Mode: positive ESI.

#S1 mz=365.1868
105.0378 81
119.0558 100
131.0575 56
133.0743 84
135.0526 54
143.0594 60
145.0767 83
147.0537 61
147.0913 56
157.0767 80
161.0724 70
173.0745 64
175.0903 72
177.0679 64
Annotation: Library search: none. No formula scored well. Retention 3.2 min.

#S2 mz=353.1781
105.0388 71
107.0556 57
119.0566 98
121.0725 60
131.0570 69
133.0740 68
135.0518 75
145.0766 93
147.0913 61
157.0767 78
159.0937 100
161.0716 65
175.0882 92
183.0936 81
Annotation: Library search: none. No formula scored well. Small ions: 145.0766 C9H9N2+. Retention 5.1 min.

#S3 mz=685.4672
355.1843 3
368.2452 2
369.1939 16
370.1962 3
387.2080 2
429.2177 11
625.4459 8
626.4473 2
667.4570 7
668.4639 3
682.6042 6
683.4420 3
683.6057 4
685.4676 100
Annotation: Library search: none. No formula scored well. Neutral losses: H2O to 667.4570, C2H4O2 to 625.4459. Retention 9.3 min.

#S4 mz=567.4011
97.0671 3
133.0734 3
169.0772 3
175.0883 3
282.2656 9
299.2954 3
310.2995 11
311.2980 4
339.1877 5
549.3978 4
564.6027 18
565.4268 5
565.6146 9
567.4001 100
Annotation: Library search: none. No formula scored well. Retention 9.5 min.

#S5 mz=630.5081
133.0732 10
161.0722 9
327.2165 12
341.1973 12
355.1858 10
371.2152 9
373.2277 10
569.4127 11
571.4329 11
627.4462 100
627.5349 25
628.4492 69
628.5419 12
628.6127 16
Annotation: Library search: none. No formula scored well. Neutral losses: C3H9N to 571.4329. Retention 9.9 min.

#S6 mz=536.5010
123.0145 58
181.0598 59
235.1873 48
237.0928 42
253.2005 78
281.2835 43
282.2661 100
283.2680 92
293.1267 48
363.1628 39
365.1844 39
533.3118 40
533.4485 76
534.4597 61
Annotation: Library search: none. No formula scored well. Retention 10.8 min.

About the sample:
Source: Sarcophyton glaucum
Acquired on: maXis
Study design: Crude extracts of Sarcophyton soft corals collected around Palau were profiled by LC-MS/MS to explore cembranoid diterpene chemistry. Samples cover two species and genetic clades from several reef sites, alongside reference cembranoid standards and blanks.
Sample metadata: strain: S. glaucum clade D; material: soft coral crude extract; latitude and longitude as deposited: 7.54 N, 134.47 E; extract: dichloromethane-methanol (1:1); setting: West Channel; method: C18 reverse phase, ESI positive, maXis
Project: Sarcophyton coral samples from Palau
Accession: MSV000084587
